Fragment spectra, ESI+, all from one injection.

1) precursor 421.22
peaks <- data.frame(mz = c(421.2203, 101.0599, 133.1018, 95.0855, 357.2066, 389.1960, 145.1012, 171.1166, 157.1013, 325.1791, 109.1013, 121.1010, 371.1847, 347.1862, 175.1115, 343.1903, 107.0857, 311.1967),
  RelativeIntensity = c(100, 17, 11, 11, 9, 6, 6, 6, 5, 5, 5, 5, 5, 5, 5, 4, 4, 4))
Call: Small ions: 171.1166 C13H15+, 157.1013 C12H13+, 145.1012 C11H13+, 133.1018 C10H13+, 121.1010 C9H13+, 109.1013 C8H13+, 107.0857 C8H11+, 101.0599 C5H9O2+, 95.0855 C7H11+. It comes off at 504 s.

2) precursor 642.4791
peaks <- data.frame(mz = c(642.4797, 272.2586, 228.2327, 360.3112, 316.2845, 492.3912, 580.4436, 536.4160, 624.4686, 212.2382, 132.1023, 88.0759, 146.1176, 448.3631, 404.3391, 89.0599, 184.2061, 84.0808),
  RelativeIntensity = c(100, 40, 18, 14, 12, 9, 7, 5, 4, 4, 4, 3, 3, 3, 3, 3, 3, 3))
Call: Small ions: 146.1176 C7H16NO2+, 132.1023 C6H14NO2+, 89.0599 C4H9O2+, 88.0759 C4H10NO+, 84.0808 C5H10N+. It comes off at 475 s.

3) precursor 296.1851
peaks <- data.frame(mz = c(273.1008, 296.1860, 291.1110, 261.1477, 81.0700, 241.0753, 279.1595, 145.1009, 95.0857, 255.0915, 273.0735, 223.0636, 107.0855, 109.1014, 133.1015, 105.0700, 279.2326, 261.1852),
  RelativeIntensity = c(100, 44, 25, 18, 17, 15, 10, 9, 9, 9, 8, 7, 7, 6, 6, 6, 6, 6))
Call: Small ions: 145.1009 C11H13+, 133.1015 C10H13+, 109.1014 C8H13+, 107.0855 C8H11+, 105.0700 C8H9+, 95.0857 C7H11+, 81.0700 C6H9+. It comes off at 486 s.

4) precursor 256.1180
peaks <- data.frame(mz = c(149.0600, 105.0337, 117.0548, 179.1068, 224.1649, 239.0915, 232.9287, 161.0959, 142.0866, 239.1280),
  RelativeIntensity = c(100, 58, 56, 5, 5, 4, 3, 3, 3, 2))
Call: Small ions: 117.0548 C5H9O3+. It comes off at 462 s.

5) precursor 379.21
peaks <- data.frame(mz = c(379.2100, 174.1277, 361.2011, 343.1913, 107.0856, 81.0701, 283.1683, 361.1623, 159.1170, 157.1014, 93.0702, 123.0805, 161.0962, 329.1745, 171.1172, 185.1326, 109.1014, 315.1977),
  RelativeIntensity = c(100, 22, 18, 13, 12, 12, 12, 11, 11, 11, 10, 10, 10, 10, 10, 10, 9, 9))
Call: Small ions: 174.1277 C12H16N+, 171.1172 C13H15+, 159.1170 C12H15+, 157.1014 C12H13+, 123.0805 C8H11O+, 109.1014 C8H13+, 107.0856 C8H11+, 93.0702 C7H9+, 81.0701 C6H9+. It comes off at 501 s.

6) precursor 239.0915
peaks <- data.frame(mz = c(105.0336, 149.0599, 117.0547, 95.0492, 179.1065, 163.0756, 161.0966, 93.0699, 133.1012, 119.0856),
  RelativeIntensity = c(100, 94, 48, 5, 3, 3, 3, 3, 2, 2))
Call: Small ions: 117.0547 C5H9O3+. It comes off at 461 s.

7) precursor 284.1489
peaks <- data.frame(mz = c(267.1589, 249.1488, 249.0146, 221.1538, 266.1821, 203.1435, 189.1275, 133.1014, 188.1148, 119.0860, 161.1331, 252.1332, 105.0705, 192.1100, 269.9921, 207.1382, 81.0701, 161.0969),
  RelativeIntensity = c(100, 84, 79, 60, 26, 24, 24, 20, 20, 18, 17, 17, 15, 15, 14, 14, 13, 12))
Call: Small ions: 133.1014 C10H13+, 119.0860 C9H11+, 105.0705 C8H9+, 81.0701 C6H9+. It comes off at 462 s.

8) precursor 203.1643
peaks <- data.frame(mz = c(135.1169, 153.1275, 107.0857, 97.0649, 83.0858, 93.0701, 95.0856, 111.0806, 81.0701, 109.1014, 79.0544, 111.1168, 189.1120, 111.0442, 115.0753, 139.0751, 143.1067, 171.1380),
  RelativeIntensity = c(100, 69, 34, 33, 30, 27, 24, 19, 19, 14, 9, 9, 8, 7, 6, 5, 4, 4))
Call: Small ions: 115.0753 C6H11O2+, 111.1168 C8H15+, 83.0858 C6H11+. It comes off at 503 s.

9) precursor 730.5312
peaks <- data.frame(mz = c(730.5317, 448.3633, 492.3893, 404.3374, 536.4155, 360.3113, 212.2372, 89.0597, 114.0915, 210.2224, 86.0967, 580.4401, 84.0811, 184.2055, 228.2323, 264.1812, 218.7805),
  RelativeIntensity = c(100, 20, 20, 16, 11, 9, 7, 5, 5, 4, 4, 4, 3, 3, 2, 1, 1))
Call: Small ions: 114.0915 C6H12NO+, 89.0597 C4H9O2+, 86.0967 C5H12N+, 84.0811 C5H10N+. Commonly read as 89.0597 (polyethylene glycol unit), 86.0967 (leucine or isoleucine immonium), 84.0811 (lysine or pipecolate immonium), though other structures fit. It comes off at 480 s.

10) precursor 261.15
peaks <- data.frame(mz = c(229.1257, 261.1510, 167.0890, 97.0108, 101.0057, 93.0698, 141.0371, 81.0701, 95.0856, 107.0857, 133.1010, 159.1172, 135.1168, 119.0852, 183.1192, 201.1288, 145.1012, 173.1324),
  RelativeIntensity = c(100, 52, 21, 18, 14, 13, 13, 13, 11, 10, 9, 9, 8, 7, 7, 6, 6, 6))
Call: Small ions: 173.1324 C13H17+, 159.1172 C12H15+, 145.1012 C11H13+, 135.1168 C10H15+, 133.1010 C10H13+, 119.0852 C9H11+, 107.0857 C8H11+, 95.0856 C7H11+, 93.0698 C7H9+, 81.0701 C6H9+. It comes off at 483 s.

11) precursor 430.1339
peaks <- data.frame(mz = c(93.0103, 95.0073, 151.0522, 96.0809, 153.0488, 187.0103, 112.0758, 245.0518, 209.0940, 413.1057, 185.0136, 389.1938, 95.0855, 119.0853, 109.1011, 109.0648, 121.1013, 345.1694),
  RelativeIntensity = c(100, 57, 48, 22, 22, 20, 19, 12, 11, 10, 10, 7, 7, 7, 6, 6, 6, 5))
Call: Small ions: 121.1013 C9H13+, 119.0853 C9H11+, 112.0758 C6H10NO+, 109.1011 C8H13+, 109.0648 C7H9O+, 96.0809 C6H10N+, 95.0855 C7H11+. It comes off at 492 s.

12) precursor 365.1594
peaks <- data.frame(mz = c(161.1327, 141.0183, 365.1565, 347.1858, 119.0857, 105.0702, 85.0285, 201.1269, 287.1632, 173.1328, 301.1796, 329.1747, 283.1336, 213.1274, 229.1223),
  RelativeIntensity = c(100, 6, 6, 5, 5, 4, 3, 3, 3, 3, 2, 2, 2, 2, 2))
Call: Small ions: 161.1327 C12H17+, 119.0857 C9H11+. It comes off at 483 s.

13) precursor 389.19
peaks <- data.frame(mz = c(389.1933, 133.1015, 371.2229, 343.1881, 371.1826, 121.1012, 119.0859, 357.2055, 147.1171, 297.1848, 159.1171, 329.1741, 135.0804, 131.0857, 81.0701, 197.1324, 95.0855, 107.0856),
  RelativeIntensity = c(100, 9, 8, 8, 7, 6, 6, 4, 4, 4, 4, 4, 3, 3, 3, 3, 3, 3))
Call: Small ions: 159.1171 C12H15+, 147.1171 C11H15+, 135.0804 C9H11O+, 133.1015 C10H13+, 131.0857 C10H11+, 121.1012 C9H13+, 119.0859 C9H11+, 107.0856 C8H11+, 95.0855 C7H11+, 81.0701 C6H9+. It comes off at 501 s.

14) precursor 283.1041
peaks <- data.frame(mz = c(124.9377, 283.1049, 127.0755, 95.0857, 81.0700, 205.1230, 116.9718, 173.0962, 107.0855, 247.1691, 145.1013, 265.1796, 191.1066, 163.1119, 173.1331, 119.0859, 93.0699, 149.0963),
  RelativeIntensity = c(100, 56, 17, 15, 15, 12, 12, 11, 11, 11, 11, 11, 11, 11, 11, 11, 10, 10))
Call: Small ions: 163.1119 C11H15O+, 149.0963 C10H13O+, 145.1013 C11H13+, 127.0755 C7H11O2+, 119.0859 C9H11+, 107.0855 C8H11+, 95.0857 C7H11+, 93.0699 C7H9+, 81.0700 C6H9+. It comes off at 499 s.

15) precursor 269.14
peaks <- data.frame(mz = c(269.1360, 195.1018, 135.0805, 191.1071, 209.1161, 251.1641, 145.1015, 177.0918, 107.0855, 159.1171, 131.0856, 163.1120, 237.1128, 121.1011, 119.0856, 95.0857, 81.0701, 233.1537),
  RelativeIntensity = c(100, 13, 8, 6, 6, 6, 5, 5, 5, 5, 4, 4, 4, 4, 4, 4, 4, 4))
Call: Small ions: 163.1120 C11H15O+, 159.1171 C12H15+, 145.1015 C11H13+, 135.0805 C9H11O+, 131.0856 C10H11+, 121.1011 C9H13+, 119.0856 C9H11+, 107.0855 C8H11+, 95.0857 C7H11+, 81.0701 C6H9+. It comes off at 464 s.

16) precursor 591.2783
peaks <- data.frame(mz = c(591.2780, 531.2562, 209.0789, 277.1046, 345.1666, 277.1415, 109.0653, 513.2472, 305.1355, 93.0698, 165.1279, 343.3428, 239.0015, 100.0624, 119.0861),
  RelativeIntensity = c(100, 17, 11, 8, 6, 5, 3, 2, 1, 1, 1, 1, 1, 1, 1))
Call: Small ions: 165.1279 C11H17O+, 109.0653 C7H9O+, 93.0698 C7H9+. It comes off at 462 s.

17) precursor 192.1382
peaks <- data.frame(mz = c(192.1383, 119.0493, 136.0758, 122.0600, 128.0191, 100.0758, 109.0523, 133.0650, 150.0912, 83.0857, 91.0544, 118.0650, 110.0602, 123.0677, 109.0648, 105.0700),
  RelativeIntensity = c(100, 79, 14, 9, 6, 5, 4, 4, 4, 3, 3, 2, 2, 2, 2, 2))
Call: Small ions: 150.0912 C9H12NO+, 136.0758 C8H10NO+, 122.0600 C7H8NO+, 100.0758 C5H10NO+. Commonly read as 136.0758 (tyrosine immonium), though other structures fit. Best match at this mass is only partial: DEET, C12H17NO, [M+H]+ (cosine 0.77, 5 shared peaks). It comes off at 493 s.

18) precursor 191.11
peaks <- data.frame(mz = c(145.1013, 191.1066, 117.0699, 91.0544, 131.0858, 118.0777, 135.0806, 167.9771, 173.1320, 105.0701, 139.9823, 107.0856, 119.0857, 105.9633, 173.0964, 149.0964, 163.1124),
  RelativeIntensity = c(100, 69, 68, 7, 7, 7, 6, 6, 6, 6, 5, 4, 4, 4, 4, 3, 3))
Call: Unassigned. It comes off at 487 s.

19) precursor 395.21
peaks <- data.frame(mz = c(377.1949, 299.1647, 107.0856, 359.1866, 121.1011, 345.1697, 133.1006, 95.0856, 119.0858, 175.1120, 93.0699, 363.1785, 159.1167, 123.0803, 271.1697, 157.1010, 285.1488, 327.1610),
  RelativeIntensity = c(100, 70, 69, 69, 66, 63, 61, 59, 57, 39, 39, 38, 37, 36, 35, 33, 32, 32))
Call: Small ions: 159.1167 C12H15+, 157.1010 C12H13+, 133.1006 C10H13+, 123.0803 C8H11O+, 121.1011 C9H13+, 119.0858 C9H11+, 107.0856 C8H11+, 95.0856 C7H11+, 93.0699 C7H9+. It comes off at 505 s.

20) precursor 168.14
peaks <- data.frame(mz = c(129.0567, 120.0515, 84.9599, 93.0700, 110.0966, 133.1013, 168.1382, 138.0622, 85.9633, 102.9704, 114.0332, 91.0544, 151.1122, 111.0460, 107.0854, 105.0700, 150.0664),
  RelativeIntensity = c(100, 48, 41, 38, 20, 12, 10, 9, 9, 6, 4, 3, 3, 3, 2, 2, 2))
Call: Small ions: 110.0966 C7H12N+, 93.0700 C7H9+. It comes off at 478 s.

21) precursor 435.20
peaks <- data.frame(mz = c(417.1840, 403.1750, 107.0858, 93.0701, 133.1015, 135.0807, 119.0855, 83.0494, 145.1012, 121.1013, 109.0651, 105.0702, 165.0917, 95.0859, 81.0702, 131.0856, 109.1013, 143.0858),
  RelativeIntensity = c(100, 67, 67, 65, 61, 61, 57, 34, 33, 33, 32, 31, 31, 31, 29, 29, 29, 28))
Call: Small ions: 165.0917 C10H13O2+, 145.1012 C11H13+, 143.0858 C11H11+, 135.0807 C9H11O+, 133.1015 C10H13+, 131.0856 C10H11+, 121.1013 C9H13+, 119.0855 C9H11+, 109.1013 C8H13+, 109.0651 C7H9O+, 107.0858 C8H11+, 105.0702 C8H9+, 95.0859 C7H11+, 93.0701 C7H9+, 83.0494 C5H7O+, 81.0702 C6H9+. It comes off at 473 s.

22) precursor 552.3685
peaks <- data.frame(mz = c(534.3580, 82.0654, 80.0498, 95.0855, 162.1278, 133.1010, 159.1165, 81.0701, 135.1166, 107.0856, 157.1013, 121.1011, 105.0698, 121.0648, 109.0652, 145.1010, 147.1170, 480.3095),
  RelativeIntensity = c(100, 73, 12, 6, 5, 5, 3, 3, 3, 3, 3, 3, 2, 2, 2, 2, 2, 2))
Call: Small ions: 162.1278 C11H16N+, 133.1010 C10H13+, 95.0855 C7H11+, 82.0654 C5H8N+, 80.0498 C5H6N+. It comes off at 480 s.

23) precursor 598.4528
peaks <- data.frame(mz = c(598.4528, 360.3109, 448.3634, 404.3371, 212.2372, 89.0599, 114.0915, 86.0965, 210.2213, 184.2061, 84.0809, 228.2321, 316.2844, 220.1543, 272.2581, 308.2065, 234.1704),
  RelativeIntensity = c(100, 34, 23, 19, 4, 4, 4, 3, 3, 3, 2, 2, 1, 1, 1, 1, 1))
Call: Small ions: 114.0915 C6H12NO+, 89.0599 C4H9O2+, 86.0965 C5H12N+, 84.0809 C5H10N+. It comes off at 476 s.

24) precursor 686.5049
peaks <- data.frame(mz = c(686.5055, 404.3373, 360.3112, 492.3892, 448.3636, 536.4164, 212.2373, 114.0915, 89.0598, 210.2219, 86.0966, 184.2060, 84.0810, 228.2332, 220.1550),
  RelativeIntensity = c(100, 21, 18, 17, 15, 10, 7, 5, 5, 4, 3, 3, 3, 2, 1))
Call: Small ions: 114.0915 C6H12NO+, 89.0598 C4H9O2+, 86.0966 C5H12N+, 84.0810 C5H10N+. Commonly read as 89.0598 (polyethylene glycol unit), 86.0966 (leucine or isoleucine immonium), though other structures fit. It comes off at 478 s.

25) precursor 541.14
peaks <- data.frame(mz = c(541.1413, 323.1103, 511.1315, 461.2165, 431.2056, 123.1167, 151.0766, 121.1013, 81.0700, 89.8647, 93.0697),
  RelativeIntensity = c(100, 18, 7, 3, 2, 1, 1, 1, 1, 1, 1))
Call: Small ions: 123.1167 C9H15+, 121.1013 C9H13+, 93.0697 C7H9+, 81.0700 C6H9+. It comes off at 478 s.

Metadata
Source given for the study: environmental samples
Acquired on: Q Exactive
Sample: material: coral reef seawater dissolved organic matter; extract: PPL solid phase extraction; setting: coral reef
Study: Coral Reef DOM - HRAMP
